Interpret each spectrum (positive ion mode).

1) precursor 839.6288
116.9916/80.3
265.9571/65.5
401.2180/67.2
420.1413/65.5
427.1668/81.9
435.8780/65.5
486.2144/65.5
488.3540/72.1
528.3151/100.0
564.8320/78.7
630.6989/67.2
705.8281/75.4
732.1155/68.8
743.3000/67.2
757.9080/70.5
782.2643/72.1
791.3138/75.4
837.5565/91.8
A weak lead: PE 42:5, C47H84NO8P, [M+NH4]+. Observed at 6.2 min.

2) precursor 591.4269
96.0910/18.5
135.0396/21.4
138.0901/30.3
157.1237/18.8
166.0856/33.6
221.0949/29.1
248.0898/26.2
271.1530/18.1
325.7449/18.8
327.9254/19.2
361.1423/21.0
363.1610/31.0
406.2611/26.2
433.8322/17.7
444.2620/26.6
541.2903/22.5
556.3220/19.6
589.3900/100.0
Composition C35H59O7+; not identified further. This scan alone may not settle the call. Observed at 6.6 min.

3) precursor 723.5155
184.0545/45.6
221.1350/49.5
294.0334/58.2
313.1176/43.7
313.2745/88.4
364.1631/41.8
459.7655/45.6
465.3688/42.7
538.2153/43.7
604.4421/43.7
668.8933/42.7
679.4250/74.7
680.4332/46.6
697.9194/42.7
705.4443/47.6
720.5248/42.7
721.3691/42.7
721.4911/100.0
Ion formula probably C38H76O10P+. Observed at 6.6 min.

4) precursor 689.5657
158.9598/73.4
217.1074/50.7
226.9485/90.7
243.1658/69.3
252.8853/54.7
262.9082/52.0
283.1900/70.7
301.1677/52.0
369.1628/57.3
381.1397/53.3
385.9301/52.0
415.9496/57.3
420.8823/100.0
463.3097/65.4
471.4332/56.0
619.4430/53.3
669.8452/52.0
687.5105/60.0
Ion formula probably C41H78NaO6+. Another ion of the same compound would help confirm this. Observed at 10.2 min.

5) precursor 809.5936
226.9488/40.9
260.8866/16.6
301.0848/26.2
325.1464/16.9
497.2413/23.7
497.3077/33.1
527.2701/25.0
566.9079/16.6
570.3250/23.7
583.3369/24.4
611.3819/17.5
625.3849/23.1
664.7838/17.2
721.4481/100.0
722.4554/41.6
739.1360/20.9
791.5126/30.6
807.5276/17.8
Ion formula probably C50H81O8+. Another ion of the same compound would help confirm this. Some main peaks are unassigned, so the spectrum may be mixed. Observed at 10.5 min.

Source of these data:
Organism: Cyanobacteria
Mass spectrometer: maXis
Preparation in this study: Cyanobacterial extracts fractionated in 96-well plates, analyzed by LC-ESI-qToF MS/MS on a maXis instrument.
Method: LC-ESI-qToF MS/MS, maXis
Dataset: Cyanobacteria
